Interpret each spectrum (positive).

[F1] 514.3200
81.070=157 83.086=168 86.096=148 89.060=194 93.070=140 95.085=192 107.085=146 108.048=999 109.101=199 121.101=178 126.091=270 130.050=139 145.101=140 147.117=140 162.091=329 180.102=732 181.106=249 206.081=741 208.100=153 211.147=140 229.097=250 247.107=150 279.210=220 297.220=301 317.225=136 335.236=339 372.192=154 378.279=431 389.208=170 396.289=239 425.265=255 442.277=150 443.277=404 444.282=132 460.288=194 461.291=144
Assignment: Ion C27H48NO6S+, likely [M+H]+ of C27H47NO6S; structure open. This scan alone may not settle the call. RT = 178 s.
Candidates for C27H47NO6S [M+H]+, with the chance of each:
- 0.10 CC(CCC(=O)NCCS(C)=O)C1CCC2C3C(O)C(O)C4CC(O)CCC4(C)C3CC(O)C12C (in silico)
- 0.90 none of these
Peak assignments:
- 81.070 C6H9+
- 83.086 C6H11+
- 86.096 C5H12N+
- 93.070 C7H9+
- 95.085 C7H11+
- 107.085 C8H11+
- 108.048 C3H10NOS+
- 109.101 C8H13+
- 121.101 C9H13+
- 126.091 C7H12NO+
- 130.050 C5H8NO3+
- 145.101 C11H13+
- 147.117 C11H15+
- 162.091 C10H12NO+
- 180.102 C10H14NO2+
- 206.081 C11H12NO3+
- 208.100 C8H18NO3S+
- 211.147 C16H19+
- 279.210 C21H27+
- 317.225 C24H29+
- 335.236 C24H31O+
- 378.279 C26H36NO+
- 396.289 C26H38NO2+
- 442.277 C27H40NO2S+ (loss of H8O4)
- 460.288 C27H42NO3S+ (loss of 3 H2O)
- 461.291 C24H45O6S+ (loss of C3H3N)

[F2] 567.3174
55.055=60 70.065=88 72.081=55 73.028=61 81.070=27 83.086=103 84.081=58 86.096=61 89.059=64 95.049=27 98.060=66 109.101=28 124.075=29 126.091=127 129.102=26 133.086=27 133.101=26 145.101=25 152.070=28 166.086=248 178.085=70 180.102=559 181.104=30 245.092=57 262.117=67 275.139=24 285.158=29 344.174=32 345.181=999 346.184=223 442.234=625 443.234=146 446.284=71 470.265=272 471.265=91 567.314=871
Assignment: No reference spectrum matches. Formula: undetermined. Small ions: 89.059 C4H9O2+, 86.096 C5H12N+, 84.081 C5H10N+, 83.086 C6H11+, 73.028 C3H5O2+, 72.081 C4H10N+, 70.065 C4H8N+, 55.055 C4H7+. RT = 180 s

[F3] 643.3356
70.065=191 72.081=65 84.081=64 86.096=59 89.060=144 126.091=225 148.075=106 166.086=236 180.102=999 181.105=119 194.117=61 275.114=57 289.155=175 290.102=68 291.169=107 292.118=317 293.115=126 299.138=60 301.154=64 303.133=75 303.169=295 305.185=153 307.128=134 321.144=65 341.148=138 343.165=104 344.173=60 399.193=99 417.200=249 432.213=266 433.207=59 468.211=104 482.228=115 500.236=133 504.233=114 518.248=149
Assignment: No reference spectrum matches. Formula: undetermined. Small ions: 89.060 C4H9O2+, 86.096 C5H12N+, 84.081 C5H10N+, 72.081 C4H10N+, 70.065 C4H8N+. Often a marker: 70.065 (proline immonium); isomers are possible. RT = 178 s

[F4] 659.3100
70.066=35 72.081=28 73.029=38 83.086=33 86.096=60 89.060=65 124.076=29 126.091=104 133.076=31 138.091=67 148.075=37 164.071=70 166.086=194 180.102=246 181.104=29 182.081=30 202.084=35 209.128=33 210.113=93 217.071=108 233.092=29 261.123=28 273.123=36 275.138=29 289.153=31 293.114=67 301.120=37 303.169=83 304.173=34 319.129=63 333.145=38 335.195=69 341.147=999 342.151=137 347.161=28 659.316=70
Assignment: Tentative composition C34H44N4NaO8+. Another ion of the same compound would help confirm this. RT = 179 s.
Peak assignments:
- 86.096 C5H12N+
- 126.091 C7H12NO+
- 138.091 C8H12NO+
- 164.071 C9H10NO2+
- 166.086 C9H12NO2+
- 180.102 C10H14NO2+
- 210.113 C11H16NO3+

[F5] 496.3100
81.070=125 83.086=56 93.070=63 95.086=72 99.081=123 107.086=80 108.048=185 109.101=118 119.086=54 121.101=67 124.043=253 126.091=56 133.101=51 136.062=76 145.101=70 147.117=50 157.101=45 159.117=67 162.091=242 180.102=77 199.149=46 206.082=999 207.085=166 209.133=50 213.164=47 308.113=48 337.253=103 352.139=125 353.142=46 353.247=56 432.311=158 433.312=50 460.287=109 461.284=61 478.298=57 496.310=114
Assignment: Tentative composition C27H46NO5S+. RT = 184 s.
Peak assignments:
- 81.070 C6H9+
- 83.086 C6H11+
- 93.070 C7H9+
- 95.086 C7H11+
- 99.081 C6H11O+
- 107.086 C8H11+
- 108.048 C3H10NOS+
- 109.101 C8H13+
- 119.086 C9H11+
- 121.101 C9H13+
- 124.043 C3H10NO2S+
- 126.091 C7H12NO+
- 133.101 C10H13+
- 145.101 C11H13+
- 147.117 C11H15+
- 157.101 C12H13+
- 159.117 C12H15+
- 162.091 C10H12NO+
- 180.102 C10H14NO2+
- 199.149 C15H19+
- 206.082 C11H12NO3+
- 209.133 C16H17+
- 213.164 C16H21+
- 337.253 C24H33O+
- 353.247 C24H33O2+
- 432.311 C26H42NO4+ (loss of CH4OS)
- 460.287 C27H42NO3S+ (loss of 2 H2O)
- 478.298 C27H44NO4S+ (loss of H2O)
- 496.310 C27H46NO5S+ precursor

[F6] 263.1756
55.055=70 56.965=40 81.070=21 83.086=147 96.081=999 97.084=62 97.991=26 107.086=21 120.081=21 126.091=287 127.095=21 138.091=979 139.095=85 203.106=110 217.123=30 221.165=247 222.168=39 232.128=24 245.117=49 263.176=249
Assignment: Tentative composition C15H23N2O2+. RT = 177 s.
Peak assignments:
- 55.055 C4H7+
- 83.086 C6H11+
- 96.081 C6H10N+
- 126.091 C7H12NO+
- 138.091 C8H12NO+
- 203.106 C13H15O2+ (loss of C2H8N2)
- 221.165 C13H21N2O+ (loss of C2H2O)
- 263.176 C15H23N2O2+ precursor

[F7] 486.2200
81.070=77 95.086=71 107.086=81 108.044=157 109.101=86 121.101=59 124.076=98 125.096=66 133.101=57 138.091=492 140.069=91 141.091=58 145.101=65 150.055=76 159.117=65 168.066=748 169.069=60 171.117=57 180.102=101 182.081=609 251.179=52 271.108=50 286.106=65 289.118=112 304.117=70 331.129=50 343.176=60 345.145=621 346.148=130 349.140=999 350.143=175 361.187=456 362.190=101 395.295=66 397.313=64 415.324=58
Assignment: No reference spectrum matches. Formula: undetermined. Small ions: 171.117 C13H15+, 159.117 C12H15+, 145.101 C11H13+, 133.101 C10H13+, 121.101 C9H13+, 109.101 C8H13+, 107.086 C8H11+, 95.086 C7H11+, 81.070 C6H9+. RT = 181 s

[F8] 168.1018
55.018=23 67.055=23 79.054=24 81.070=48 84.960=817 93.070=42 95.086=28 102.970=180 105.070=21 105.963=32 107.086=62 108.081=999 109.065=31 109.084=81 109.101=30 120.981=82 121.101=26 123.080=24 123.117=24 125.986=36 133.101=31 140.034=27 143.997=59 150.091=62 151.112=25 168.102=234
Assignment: Tentative composition C9H14NO2+. RT = 174 s.
Peak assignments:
- 81.070 C6H9+ (loss of C3H5NO2)
- 93.070 C7H9+ (loss of C2H5NO2)
- 107.086 C8H11+ (loss of CH3NO2)
- 108.081 C7H10N+ (loss of C2H4O2)
- 150.091 C9H12NO+ (loss of H2O)
- 168.102 C9H14NO2+ precursor

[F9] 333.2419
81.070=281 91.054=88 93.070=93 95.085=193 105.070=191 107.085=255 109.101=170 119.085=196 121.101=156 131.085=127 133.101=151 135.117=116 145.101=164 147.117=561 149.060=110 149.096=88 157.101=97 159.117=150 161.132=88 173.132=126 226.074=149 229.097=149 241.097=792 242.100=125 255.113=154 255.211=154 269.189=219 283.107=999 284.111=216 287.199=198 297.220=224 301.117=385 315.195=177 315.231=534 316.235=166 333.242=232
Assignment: Ion C21H33O3+, likely [M+H]+ of C21H32O3; structure open. RT = 180 s.
Candidates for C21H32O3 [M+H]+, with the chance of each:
- 0.08 Alfaxalone, CC(=O)C1CCC2C3CCC4CC(O)CCC4(C)C3C(=O)CC12C
- 0.07 CC(=O)C1=CC(O)C2C3CCC4CC(O)CCC4(C)C3CCC12C
- 0.07 CC12OCC34CCC5C(CCC6CC(O)CCC65C)C3(CCC14)O2
- 0.05 C=C1CC23CCC4C(C)(CC(=O)O)CCCC4(C)C2CCC1(O)C3
- 0.05 CC1(O)OCC23CCC4C(CC=C5CC(O)CCC54C)C2CCC13
- 0.68 none of these
Peak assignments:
- 81.070 C6H9+
- 91.054 C7H7+
- 93.070 C7H9+
- 95.085 C7H11+
- 105.070 C8H9+
- 107.085 C8H11+
- 109.101 C8H13+
- 119.085 C9H11+
- 121.101 C9H13+
- 131.085 C10H11+
- 133.101 C10H13+
- 135.117 C10H15+
- 145.101 C11H13+
- 147.117 C11H15+
- 149.060 C9H9O2+
- 149.096 C10H13O+
- 157.101 C12H13+
- 159.117 C12H15+
- 161.132 C12H17+
- 173.132 C13H17+
- 255.211 C19H27+ (loss of C2H6O3)
- 269.189 C19H25O+ (loss of C2H8O2)
- 287.199 C19H27O2+ (loss of C2H6O)
- 297.220 C21H29O+ (loss of 2 H2O)
- 315.231 C21H31O2+ (loss of H2O)
- 333.242 C21H33O3+ precursor

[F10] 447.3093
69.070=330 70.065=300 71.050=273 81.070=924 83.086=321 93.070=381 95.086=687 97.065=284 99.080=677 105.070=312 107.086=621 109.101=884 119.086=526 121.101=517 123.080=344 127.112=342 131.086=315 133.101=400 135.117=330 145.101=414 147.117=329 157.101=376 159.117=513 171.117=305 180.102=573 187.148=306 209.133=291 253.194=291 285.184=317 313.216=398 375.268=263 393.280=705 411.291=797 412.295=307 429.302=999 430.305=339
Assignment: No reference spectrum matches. Formula: undetermined. Small ions: 171.117 C13H15+, 159.117 C12H15+, 157.101 C12H13+, 147.117 C11H15+, 145.101 C11H13+, 135.117 C10H15+, 133.101 C10H13+, 131.086 C10H11+, 121.101 C9H13+, 119.086 C9H11+, 109.101 C8H13+, 107.086 C8H11+, 105.070 C8H9+, 95.086 C7H11+, 93.070 C7H9+, 83.086 C6H11+, 81.070 C6H9+, 71.050 C4H7O+, 70.065 C4H8N+, 69.070 C5H9+. Often a marker: 70.065 (proline immonium); isomers are possible. RT = 182 s

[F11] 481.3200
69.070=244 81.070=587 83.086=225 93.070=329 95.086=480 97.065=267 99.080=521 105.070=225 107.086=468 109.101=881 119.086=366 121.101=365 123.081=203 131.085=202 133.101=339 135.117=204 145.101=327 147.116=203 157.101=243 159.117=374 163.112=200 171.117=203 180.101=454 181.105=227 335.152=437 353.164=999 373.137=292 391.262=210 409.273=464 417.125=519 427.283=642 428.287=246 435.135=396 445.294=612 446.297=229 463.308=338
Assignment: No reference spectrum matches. Formula: undetermined. Mass differences fit H2O to 463.308. Small ions: 171.117 C13H15+, 159.117 C12H15+, 157.101 C12H13+, 147.116 C11H15+, 145.101 C11H13+, 135.117 C10H15+, 133.101 C10H13+, 131.085 C10H11+, 121.101 C9H13+, 119.086 C9H11+, 109.101 C8H13+, 107.086 C8H11+, 105.070 C8H9+, 95.086 C7H11+, 93.070 C7H9+, 83.086 C6H11+, 81.070 C6H9+, 69.070 C5H9+. RT = 182 s

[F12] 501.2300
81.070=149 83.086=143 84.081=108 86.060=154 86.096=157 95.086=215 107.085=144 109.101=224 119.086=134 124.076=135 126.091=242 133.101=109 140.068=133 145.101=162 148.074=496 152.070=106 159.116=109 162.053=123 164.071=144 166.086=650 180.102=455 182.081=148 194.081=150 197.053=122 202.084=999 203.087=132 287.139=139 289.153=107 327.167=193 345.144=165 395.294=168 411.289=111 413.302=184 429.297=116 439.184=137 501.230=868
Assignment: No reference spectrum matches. Formula: undetermined. Small ions: 159.116 C12H15+, 145.101 C11H13+, 133.101 C10H13+, 119.086 C9H11+, 109.101 C8H13+, 107.085 C8H11+, 95.086 C7H11+, 86.096 C5H12N+, 86.060 C4H8NO+, 84.081 C5H10N+, 83.086 C6H11+, 81.070 C6H9+. Often a marker: 86.096 (leucine or isoleucine immonium); isomers are possible. RT = 175 s

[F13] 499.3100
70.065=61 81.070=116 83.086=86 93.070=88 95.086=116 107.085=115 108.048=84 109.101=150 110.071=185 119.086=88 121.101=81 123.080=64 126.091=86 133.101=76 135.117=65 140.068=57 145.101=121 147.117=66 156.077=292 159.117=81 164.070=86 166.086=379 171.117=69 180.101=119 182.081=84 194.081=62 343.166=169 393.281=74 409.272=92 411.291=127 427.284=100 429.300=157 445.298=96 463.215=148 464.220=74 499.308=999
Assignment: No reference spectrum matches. Formula: undetermined. Small ions: 171.117 C13H15+, 159.117 C12H15+, 147.117 C11H15+, 145.101 C11H13+, 135.117 C10H15+, 133.101 C10H13+, 121.101 C9H13+, 119.086 C9H11+, 109.101 C8H13+, 107.085 C8H11+, 95.086 C7H11+, 93.070 C7H9+, 83.086 C6H11+, 81.070 C6H9+, 70.065 C4H8N+. Often a marker: 70.065 (proline immonium); isomers are possible. RT = 180 s

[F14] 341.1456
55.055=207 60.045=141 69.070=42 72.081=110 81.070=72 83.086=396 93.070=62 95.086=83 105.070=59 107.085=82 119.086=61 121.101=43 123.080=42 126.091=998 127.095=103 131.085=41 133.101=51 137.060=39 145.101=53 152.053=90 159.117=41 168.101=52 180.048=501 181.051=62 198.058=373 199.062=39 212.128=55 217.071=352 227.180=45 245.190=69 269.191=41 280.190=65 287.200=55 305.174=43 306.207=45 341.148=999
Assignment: Tentative composition C17H22N2NaO4+. Another ion of the same compound would help confirm this. RT = 179 s.
Peak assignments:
- 55.055 C4H7+
- 60.045 C2H6NO+
- 69.070 C5H9+
- 72.081 C4H10N+
- 81.070 C6H9+
- 83.086 C6H11+
- 93.070 C7H9+
- 95.086 C7H11+
- 105.070 C8H9+
- 107.085 C8H11+
- 119.086 C9H11+
- 121.101 C9H13+
- 123.080 C8H11O+
- 126.091 C7H12NO+
- 131.085 C10H11+
- 133.101 C10H13+
- 145.101 C11H13+
- 159.117 C12H15+
- 168.101 C9H14NO2+
- 212.128 C11H18NO3+
- 217.071 C10H12NNaO3+•
- 341.148 C17H22N2NaO4+ precursor

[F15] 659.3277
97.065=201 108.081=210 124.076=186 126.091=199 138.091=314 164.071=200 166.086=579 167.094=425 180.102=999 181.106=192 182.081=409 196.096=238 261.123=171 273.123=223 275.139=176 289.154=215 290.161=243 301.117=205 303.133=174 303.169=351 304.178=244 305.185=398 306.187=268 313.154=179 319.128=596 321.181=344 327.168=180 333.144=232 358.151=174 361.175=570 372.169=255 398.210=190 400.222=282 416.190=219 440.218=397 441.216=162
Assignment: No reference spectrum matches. Formula: undetermined. Small ions: 108.081 C7H10N+. RT = 174 s

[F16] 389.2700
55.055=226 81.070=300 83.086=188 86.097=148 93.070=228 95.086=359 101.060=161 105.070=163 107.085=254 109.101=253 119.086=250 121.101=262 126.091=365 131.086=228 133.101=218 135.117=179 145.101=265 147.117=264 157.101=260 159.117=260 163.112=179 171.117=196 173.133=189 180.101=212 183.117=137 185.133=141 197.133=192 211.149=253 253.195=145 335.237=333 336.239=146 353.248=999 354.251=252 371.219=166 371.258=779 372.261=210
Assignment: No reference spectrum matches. Formula: undetermined. Mass differences fit H2O to 371.258, 2 H2O to 353.248, 3 H2O to 335.237. Small ions: 173.133 C13H17+, 171.117 C13H15+, 163.112 C11H15O+, 159.117 C12H15+, 157.101 C12H13+, 147.117 C11H15+, 145.101 C11H13+, 135.117 C10H15+, 133.101 C10H13+, 131.086 C10H11+, 121.101 C9H13+, 119.086 C9H11+, 109.101 C8H13+, 107.085 C8H11+, 105.070 C8H9+, 95.086 C7H11+, 93.070 C7H9+, 86.097 C5H12N+, 83.086 C6H11+, 81.070 C6H9+, 55.055 C4H7+. RT = 176 s

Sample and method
Sample origin: Rattus norvegicus
Acquired on: Q Exactive
Study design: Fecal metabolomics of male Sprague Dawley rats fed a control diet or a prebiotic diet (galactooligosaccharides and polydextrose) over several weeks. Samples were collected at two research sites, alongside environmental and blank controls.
Sample metadata: material: feces
Study: ONR RatStudy
Accession: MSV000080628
